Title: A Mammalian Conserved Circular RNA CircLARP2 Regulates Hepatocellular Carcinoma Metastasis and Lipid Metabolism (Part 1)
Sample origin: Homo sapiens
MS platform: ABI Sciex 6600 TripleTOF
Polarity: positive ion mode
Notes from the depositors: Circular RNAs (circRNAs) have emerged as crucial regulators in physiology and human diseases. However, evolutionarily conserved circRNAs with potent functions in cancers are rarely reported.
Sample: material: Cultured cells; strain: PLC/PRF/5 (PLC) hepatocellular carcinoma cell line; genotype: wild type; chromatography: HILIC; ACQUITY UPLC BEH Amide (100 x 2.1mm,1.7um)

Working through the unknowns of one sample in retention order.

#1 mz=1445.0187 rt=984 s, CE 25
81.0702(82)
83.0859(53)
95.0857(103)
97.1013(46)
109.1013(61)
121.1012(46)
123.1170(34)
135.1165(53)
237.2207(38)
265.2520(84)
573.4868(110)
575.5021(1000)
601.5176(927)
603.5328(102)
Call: The ion is C79H148NO17P2+. Much of the strong signal is not assigned to this ion.

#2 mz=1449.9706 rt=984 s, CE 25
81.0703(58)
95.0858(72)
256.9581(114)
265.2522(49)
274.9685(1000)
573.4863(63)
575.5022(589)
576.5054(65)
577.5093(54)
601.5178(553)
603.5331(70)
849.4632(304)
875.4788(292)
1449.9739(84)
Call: Best ion formula, uncertain: C79H144NaO17P2+. Much of the strong signal is not assigned to this ion.

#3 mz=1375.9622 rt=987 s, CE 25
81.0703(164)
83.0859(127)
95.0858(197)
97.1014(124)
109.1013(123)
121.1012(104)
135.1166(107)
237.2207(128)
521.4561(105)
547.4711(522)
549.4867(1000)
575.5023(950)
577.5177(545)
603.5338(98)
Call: The ion is C75H141O17P2+. Much of the strong signal is not assigned to this ion.

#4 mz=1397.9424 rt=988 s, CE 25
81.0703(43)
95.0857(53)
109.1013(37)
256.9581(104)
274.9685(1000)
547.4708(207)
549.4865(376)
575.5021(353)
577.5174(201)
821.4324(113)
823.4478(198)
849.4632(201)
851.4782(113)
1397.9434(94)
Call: Tentatively the lipid CL 66:3 (C75H140O17P2, [M+Na]+). Much of the strong signal is not assigned to this ion.

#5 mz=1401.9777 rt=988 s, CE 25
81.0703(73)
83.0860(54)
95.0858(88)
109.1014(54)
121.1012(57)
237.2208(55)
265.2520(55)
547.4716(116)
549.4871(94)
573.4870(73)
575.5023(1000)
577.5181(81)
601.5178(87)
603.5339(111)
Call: Best ion formula, uncertain: C77H143O17P2+. Much of the strong signal is not assigned to this ion.

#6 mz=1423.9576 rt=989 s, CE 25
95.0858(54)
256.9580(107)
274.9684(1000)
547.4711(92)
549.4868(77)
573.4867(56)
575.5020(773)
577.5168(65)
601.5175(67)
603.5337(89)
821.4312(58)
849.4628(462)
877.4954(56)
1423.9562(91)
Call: Best ion formula, uncertain: C77H142NaO17P2+. Much of the strong signal is not assigned to this ion.

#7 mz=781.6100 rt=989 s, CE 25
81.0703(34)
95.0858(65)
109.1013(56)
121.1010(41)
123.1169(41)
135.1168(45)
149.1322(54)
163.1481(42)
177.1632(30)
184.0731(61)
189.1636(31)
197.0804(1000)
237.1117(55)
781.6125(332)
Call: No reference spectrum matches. No confident formula. Fragments with one fitting formula: 149.1322 C11H17+, 109.1013 C8H13+, 95.0858 C7H11+.

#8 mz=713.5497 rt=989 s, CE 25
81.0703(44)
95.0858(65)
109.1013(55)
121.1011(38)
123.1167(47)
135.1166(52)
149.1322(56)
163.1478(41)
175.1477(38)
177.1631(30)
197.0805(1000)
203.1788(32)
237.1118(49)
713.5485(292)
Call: Best ion formula, uncertain: C48H73O4+.
Peak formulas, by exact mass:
  m/z 81.0703 C6H9+
  m/z 95.0858 C7H11+
  m/z 109.1013 C8H13+
  m/z 123.1167 C9H15+
  m/z 135.1166 C10H15+
  m/z 149.1322 C11H17+
  m/z 163.1478 C12H19+
  m/z 197.0805 C10H13O4+
  m/z 237.1118 C13H17O4+
  m/z 713.5485 C48H73O4+ (precursor)

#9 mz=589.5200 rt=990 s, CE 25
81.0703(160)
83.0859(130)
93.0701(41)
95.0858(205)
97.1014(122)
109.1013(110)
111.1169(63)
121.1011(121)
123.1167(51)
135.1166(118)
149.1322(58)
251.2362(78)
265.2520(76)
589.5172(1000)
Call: Best ion formula, uncertain: C38H69O4+.
Peak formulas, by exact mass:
  m/z 81.0703 C6H9+
  m/z 83.0859 C6H11+
  m/z 93.0701 C7H9+
  m/z 95.0858 C7H11+
  m/z 97.1014 C7H13+
  m/z 109.1013 C8H13+
  m/z 111.1169 C8H15+
  m/z 121.1011 C9H13+
  m/z 123.1167 C9H15+
  m/z 135.1166 C10H15+
  m/z 149.1322 C11H17+
  m/z 251.2362 C17H31O+
  m/z 265.2520 C18H33O+
  m/z 589.5172 C38H69O4+ (precursor)

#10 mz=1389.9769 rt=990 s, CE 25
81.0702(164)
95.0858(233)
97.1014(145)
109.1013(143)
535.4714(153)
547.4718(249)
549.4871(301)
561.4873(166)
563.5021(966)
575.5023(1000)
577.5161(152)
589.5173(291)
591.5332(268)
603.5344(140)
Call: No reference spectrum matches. No confident formula. Fragments with one fitting formula: 109.1013 C8H13+, 97.1014 C7H13+, 95.0858 C7H11+, 81.0702 C6H9+.

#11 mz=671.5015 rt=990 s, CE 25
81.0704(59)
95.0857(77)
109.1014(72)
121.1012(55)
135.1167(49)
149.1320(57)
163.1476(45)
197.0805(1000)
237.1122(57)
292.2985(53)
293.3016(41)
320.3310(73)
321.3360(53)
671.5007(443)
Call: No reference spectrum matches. No confident formula. Fragments with one fitting formula: 121.1012 C9H13+, 109.1014 C8H13+, 95.0857 C7H11+, 81.0704 C6H9+.

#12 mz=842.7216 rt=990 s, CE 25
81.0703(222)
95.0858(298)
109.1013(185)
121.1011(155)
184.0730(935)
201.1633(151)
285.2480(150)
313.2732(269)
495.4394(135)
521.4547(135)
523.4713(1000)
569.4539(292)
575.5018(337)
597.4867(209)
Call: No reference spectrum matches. No confident formula. Fragments with one fitting formula: 121.1011 C9H13+, 109.1013 C8H13+, 95.0858 C7H11+, 81.0703 C6H9+.

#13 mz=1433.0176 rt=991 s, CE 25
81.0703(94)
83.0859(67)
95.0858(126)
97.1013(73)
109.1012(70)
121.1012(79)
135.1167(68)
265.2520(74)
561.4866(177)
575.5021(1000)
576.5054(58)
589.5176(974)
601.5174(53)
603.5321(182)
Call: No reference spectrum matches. No confident formula. Fragments with one fitting formula: 135.1167 C10H15+, 121.1012 C9H13+, 109.1012 C8H13+, 97.1013 C7H13+, 95.0858 C7H11+, 83.0859 C6H11+, 81.0703 C6H9+.

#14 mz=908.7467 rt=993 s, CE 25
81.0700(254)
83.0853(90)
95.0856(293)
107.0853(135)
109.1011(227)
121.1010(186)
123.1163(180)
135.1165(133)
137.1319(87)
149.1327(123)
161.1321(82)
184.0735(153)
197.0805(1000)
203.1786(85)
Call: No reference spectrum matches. No confident formula. Fragments with one fitting formula: 161.1321 C12H17+, 149.1327 C11H17+, 135.1165 C10H15+, 121.1010 C9H13+, 109.1011 C8H13+, 107.0853 C8H11+, 95.0856 C7H11+, 83.0853 C6H11+, 81.0700 C6H9+.

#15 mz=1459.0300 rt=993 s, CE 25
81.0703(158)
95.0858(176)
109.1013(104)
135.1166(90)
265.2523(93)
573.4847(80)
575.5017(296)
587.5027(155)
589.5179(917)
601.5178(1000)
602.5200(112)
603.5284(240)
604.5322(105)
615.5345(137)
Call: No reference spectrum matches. No confident formula. Fragments with one fitting formula: 135.1166 C10H15+, 109.1013 C8H13+, 95.0858 C7H11+, 81.0703 C6H9+.

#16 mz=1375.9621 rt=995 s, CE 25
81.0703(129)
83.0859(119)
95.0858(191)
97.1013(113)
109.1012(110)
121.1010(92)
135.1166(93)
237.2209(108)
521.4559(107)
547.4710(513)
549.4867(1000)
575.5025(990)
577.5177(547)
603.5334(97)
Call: The ion is C75H141O17P2+. Much of the strong signal is not assigned to this ion.

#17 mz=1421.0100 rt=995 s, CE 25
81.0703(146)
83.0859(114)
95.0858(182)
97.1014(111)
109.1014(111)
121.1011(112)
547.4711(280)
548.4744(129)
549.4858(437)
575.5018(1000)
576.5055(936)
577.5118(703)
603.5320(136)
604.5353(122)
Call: The ion is C77H146NO17P2+. The selected precursor is its M+2 isotope peak.

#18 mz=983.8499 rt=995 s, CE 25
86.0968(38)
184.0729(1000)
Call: [M+H]+ of C58H115N2O7P; a weak lead is CCCCCCCCCCCC=CC(OC(=O)CCCCCCCCCCCCCCCC)C(COP(=O)([O-])OCC[N+](C)(C)C)NC(=O)CCCCCCCCCCCCCCCCCCC or something close to it. Class: Sphingolipids.
Peak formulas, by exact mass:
  m/z 184.0729 C5H15NO4P+

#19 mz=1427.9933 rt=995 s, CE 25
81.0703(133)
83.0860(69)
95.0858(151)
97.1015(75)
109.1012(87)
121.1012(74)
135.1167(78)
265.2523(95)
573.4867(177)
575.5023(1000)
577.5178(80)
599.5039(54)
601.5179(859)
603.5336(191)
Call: The ion is C79H145O17P2+. Much of the strong signal is not assigned to this ion.

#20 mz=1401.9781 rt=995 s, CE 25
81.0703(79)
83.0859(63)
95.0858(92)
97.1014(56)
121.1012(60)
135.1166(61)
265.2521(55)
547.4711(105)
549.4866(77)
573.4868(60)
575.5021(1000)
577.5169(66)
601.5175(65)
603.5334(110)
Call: Best ion formula, uncertain: C77H143O17P2+. Much of the strong signal is not assigned to this ion.

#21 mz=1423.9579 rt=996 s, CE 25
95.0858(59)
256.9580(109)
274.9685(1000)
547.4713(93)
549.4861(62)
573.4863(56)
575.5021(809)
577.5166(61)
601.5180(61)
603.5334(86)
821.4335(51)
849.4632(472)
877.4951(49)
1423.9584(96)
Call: Tentatively the lipid CL 68:4 (C77H142O17P2, [M+Na]+). Much of the strong signal is not assigned to this ion.

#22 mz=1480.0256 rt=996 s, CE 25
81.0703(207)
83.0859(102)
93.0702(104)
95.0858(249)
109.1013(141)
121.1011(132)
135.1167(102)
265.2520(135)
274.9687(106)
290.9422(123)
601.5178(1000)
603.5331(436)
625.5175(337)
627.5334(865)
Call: Best ion formula, uncertain: C81H150NaO17P2+. This ion alone may not settle the call. Much of the strong signal is not assigned to this ion.

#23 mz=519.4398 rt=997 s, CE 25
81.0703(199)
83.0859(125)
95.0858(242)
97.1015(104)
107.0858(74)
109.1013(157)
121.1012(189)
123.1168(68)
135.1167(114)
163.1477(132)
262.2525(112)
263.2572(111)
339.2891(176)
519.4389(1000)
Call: The ion is C33H59O4+. This scan alone may not settle the call.
Peak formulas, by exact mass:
  m/z 81.0703 C6H9+
  m/z 83.0859 C6H11+
  m/z 95.0858 C7H11+
  m/z 97.1015 C7H13+
  m/z 107.0858 C8H11+
  m/z 109.1013 C8H13+
  m/z 121.1012 C9H13+
  m/z 123.1168 C9H15+
  m/z 135.1167 C10H15+
  m/z 163.1477 C12H19+
  m/z 339.2891 C21H39O3+
  m/z 519.4389 C33H59O4+ (precursor)

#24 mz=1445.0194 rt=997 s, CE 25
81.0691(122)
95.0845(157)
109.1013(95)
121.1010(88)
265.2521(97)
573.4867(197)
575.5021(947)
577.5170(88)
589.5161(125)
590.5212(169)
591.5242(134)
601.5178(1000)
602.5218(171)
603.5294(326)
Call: The ion is C79H148NO17P2+. Much of the strong signal is not assigned to this ion.

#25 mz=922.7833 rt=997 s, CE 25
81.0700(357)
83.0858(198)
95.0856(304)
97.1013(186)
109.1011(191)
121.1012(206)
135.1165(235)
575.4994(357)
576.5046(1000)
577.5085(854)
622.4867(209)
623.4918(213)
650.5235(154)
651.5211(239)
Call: Best ion formula, uncertain: C59H104NO6+.
Peak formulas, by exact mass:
  m/z 81.0700 C6H9+
  m/z 83.0858 C6H11+
  m/z 95.0856 C7H11+
  m/z 97.1013 C7H13+
  m/z 109.1011 C8H13+
  m/z 121.1012 C9H13+
  m/z 135.1165 C10H15+
  m/z 577.5085 C36H67NO4+•
  m/z 623.4918 C40H65NO4+•
  m/z 651.5211 C42H69NO4+•

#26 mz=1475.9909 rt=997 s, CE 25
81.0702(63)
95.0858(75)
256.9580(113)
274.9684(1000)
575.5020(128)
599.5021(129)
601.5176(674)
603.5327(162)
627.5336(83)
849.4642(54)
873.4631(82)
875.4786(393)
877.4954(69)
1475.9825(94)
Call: The ion is C81H146NaO17P2+. This ion alone may not settle the call. Much of the strong signal is not assigned to this ion.

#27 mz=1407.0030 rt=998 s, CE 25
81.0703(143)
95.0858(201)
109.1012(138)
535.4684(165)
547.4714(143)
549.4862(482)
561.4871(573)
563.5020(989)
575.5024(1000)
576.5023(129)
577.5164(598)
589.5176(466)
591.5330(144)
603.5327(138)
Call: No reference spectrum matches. No confident formula. Fragments with one fitting formula: 109.1012 C8H13+, 95.0858 C7H11+, 81.0703 C6H9+.

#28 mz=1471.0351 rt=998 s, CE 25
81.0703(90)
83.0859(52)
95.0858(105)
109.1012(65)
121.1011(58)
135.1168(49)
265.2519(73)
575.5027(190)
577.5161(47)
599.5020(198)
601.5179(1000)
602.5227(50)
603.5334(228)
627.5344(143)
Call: The ion is C81H150NO17P2+. Much of the strong signal is not assigned to this ion.

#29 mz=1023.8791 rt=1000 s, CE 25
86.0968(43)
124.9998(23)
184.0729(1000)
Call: [M+H]+ of C61H119N2O7P; a weak lead is CCCCCCCCC=CCCCCCC(=O)NC(COP(=O)([O-])OCC[N+](C)(C)C)C(C=CCCCCCCCCCCC)OC(=O)CCCCCCCCCCCCCCCCCCCCCCC or something close to it.
Peak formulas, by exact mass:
  m/z 86.0968 C5H12N+
  m/z 184.0729 C5H15NO4P+
